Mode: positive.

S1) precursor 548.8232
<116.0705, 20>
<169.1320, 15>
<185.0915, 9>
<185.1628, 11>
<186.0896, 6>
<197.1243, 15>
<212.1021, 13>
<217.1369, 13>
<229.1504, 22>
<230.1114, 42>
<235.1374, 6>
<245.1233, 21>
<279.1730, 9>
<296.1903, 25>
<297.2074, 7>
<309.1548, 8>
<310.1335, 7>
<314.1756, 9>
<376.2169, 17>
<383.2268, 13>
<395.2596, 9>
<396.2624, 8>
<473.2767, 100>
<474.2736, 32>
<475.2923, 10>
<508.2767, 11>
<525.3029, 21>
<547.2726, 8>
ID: By mass alone: 116.0705 C5H10NO2+. tR 229 s.

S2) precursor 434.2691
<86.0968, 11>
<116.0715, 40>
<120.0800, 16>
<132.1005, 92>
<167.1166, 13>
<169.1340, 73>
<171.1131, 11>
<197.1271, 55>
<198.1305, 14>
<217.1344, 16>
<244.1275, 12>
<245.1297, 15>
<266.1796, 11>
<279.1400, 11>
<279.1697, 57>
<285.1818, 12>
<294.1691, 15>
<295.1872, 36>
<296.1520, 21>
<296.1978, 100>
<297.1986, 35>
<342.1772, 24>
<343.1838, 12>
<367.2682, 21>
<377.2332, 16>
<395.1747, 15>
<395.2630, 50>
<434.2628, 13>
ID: By mass alone: 116.0715 C5H10NO2+, 86.0968 C5H12N+. tR 231 s.

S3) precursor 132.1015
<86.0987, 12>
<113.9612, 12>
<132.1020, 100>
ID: Ion formula C6H14NO2+; adduct and structure open. This scan alone may not settle the call. tR 255 s.

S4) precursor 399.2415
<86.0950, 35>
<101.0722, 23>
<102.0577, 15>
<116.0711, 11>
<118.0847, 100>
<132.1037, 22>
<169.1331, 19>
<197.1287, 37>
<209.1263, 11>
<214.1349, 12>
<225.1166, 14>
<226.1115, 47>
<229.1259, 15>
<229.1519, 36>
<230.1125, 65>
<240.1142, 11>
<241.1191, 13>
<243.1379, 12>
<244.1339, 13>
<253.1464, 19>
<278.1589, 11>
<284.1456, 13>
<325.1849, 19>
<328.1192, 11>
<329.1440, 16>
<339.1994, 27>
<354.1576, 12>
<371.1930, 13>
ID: By mass alone: 118.0847 C5H12NO2+, 116.0711 C5H10NO2+, 101.0722 C4H9N2O+, 86.0950 C5H12N+. tR 193 s.

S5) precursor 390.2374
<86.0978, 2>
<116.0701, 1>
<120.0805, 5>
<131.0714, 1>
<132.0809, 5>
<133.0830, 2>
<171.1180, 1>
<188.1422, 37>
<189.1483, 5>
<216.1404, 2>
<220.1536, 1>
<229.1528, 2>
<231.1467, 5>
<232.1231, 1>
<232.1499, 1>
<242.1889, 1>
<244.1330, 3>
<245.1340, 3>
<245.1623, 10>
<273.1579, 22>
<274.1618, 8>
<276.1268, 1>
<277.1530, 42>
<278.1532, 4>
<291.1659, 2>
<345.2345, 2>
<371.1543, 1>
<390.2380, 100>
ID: Best ion formula, uncertain: C21H32N3O4+. (p = 0.78). tR 240 s.
Assigned peaks: 86.0978 = C5H12N+; 120.0805 = C8H10N+; 132.0809 = C9H10N+; 188.1422 = C13H18N+; 229.1528 = C11H21N2O3+; 244.1330 = C15H18NO2+; 245.1340 = C19H17+; 273.1579 = C16H21N2O2+; 277.1530 = C15H21N2O3+; 278.1532 = C19H20NO+; 390.2380 = C21H32N3O4+ precursor

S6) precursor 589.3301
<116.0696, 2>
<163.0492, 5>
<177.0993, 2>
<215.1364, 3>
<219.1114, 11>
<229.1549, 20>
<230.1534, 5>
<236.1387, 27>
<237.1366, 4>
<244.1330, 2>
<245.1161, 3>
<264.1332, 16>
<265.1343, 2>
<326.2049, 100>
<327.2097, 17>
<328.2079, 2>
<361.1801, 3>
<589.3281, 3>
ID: Likely formula C29H44N6O7 ([M+H]+, ion C29H45N6O7+). (p = 0.85). tR 235 s.
Assigned peaks: 163.0492 = C8H7N2O2+; 219.1114 = C12H15N2O2+; 229.1549 = C11H21N2O3+; 230.1534 = C15H20NO+; 236.1387 = C12H18N3O2+; 264.1332 = C13H18N3O3+; 589.3281 = C29H45N6O7+ precursor

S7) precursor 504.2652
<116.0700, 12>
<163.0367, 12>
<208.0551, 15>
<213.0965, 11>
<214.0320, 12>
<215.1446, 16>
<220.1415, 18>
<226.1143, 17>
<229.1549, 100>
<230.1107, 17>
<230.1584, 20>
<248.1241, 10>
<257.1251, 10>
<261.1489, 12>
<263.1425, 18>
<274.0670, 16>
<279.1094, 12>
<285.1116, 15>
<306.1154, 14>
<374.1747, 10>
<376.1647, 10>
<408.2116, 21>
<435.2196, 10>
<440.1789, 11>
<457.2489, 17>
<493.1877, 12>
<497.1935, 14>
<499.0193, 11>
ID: Best ion formula, uncertain: C26H38N3O7+. This scan alone may not settle the call. (p = 0.73). tR 261 s.
Assigned peaks: 116.0700 = C5H10NO2+; 208.0551 = C5H10N3O6+; 213.0965 = C7H17O7+; 214.0320 = C8H8NO6+; 215.1446 = C15H19O+; 229.1549 = C11H21N2O3+; 230.1107 = C9H16N3O4+; 248.1241 = C9H18N3O5+; 261.1489 = C16H21O3+; 263.1425 = C19H19O+; 285.1116 = C17H17O4+
Ranked candidates for C26H37N3O7 [M+H]+: CCC(C)C(NC(=O)C1CCCN1C(=O)C(NC(=O)c1ccccc1OC(C)=O)C(C)CC)C(=O)O 0.12; other 0.88

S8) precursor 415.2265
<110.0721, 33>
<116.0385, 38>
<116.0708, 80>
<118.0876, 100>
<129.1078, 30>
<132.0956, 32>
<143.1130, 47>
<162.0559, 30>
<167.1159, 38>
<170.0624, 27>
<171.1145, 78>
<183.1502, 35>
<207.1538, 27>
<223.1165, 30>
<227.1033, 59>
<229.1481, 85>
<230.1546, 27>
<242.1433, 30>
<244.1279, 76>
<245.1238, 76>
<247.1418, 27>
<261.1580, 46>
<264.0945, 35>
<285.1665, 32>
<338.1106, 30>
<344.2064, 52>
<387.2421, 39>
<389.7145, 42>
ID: By mass alone: 118.0876 C5H12NO2+, 116.0708 C5H10NO2+. tR 192 s.

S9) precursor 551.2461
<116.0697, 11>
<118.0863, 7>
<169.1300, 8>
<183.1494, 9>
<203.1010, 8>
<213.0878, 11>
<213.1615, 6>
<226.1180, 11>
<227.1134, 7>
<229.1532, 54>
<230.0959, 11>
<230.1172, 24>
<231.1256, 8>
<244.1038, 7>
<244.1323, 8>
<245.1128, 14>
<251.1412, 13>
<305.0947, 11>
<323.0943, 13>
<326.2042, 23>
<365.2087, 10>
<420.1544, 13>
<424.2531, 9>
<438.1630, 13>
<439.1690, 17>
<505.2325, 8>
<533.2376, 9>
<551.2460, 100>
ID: Losses from the precursor: H2O to 533.2376. By mass alone: 118.0863 C5H12NO2+, 116.0697 C5H10NO2+. tR 233 s.

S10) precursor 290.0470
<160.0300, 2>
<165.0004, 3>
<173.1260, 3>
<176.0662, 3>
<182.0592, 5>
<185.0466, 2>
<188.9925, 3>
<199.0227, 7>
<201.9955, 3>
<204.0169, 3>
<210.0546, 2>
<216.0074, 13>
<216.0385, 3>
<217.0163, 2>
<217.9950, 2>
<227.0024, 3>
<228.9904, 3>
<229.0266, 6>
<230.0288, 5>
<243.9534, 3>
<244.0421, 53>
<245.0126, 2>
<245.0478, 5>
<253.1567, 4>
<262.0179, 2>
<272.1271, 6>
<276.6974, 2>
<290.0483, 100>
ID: Likely formula C14H11NO4S ([M+H]+, ion C14H12NO4S+). This scan alone may not settle the call. (p = 0.90). tR 242 s.
Assigned peaks: 165.0004 = C8H5O2S+; 182.0592 = C12H8NO+; 199.0227 = C12H7OS+; 230.0288 = C12H8NO2S+; 244.0421 = C13H10NO2S+; 290.0483 = C14H12NO4S+ precursor

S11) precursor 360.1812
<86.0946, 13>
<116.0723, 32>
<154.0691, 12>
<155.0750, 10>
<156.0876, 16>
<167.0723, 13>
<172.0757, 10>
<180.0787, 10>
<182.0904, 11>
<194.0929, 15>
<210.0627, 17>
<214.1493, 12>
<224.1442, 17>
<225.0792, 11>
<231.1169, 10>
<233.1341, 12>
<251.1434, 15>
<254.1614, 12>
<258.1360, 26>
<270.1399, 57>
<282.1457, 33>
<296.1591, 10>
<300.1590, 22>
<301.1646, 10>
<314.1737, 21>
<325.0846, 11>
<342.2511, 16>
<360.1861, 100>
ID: Losses from the precursor: CH2O2 to 314.1737, C2H4O2 to 300.1590. By mass alone: 116.0723 C5H10NO2+, 86.0946 C5H12N+. tR 253 s.

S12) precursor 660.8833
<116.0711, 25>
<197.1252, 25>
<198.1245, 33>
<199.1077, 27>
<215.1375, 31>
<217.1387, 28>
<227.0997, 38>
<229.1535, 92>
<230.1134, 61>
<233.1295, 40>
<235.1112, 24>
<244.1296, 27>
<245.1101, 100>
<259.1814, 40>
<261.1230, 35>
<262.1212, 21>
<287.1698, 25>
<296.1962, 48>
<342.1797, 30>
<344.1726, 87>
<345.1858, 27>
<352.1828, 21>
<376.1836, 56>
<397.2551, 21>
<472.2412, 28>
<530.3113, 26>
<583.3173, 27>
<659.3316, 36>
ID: By mass alone: 116.0711 C5H10NO2+. tR 231 s.

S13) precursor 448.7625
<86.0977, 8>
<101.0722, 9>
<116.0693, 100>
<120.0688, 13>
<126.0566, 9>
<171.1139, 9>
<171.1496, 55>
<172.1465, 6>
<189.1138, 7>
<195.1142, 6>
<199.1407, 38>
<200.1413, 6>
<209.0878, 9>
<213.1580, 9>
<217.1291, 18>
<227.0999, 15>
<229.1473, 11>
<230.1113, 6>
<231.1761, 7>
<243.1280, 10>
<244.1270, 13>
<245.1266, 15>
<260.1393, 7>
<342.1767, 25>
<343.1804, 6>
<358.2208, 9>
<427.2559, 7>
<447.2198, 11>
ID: By mass alone: 126.0566 C6H8NO2+, 116.0693 C5H10NO2+, 101.0722 C4H9N2O+, 86.0977 C5H12N+. tR 203 s.

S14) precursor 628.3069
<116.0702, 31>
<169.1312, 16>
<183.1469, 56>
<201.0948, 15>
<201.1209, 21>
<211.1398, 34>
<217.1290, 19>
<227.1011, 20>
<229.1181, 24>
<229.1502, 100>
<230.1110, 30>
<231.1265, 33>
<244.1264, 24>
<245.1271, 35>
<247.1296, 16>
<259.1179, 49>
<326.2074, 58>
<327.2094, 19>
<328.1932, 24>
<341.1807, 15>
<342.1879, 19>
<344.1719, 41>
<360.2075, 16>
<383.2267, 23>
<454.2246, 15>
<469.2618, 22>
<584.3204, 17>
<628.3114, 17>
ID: Losses from the precursor: CO2 to 584.3204. By mass alone: 116.0702 C5H10NO2+. tR 216 s.

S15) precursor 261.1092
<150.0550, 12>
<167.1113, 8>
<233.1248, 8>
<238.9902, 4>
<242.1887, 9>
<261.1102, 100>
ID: Best ion formula, uncertain: C15H17O4+. This scan alone may not settle the call. tR 251 s.

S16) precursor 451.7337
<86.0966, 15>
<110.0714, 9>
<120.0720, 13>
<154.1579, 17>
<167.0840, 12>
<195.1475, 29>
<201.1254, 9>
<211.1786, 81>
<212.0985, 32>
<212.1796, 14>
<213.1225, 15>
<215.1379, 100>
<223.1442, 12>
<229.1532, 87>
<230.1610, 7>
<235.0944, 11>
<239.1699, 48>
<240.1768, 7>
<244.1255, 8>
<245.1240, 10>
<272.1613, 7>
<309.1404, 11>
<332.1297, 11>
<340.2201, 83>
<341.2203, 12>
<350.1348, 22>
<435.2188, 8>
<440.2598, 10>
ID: By mass alone: 154.1579 C10H20N+, 86.0966 C5H12N+. tR 188 s.

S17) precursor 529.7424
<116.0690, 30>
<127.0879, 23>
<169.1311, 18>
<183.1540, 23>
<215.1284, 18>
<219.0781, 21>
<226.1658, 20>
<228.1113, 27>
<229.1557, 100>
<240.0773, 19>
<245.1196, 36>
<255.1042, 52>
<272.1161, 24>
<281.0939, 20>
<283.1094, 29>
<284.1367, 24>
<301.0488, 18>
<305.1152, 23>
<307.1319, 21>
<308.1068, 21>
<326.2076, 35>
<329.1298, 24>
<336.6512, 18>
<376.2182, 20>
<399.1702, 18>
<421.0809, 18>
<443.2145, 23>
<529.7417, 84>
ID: By mass alone: 116.0690 C5H10NO2+. tR 236 s.

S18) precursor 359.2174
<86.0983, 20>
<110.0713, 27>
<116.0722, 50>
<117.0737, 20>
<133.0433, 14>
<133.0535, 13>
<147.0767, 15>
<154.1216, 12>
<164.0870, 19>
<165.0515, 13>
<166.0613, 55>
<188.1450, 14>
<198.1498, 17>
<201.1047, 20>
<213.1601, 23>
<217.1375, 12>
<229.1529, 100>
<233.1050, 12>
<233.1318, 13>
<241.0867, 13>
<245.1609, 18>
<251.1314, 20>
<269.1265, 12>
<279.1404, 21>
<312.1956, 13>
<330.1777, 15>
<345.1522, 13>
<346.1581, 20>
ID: Losses from the precursor: C6H10O4 to 213.1601. By mass alone: 116.0722 C5H10NO2+. tR 220 s.

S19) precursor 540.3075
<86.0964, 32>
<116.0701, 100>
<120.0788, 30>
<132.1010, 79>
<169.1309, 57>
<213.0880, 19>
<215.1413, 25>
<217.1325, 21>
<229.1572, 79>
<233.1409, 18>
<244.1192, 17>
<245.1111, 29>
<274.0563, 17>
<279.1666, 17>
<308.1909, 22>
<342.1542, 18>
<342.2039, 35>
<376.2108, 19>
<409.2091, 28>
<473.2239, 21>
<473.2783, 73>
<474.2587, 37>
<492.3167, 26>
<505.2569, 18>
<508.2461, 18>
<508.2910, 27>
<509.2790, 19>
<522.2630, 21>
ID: By mass alone: 116.0701 C5H10NO2+, 86.0964 C5H12N+. tR 247 s.

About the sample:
Organism or sample type: Staphylococcus epidermidis
MS platform: maXis
This injection: setting: healthy human skin isolate; material: bacterial culture supernatant extract; medium: Tryptic Soy Broth; extract: methanol
Data set: Staphylococcus healthy skin isolates
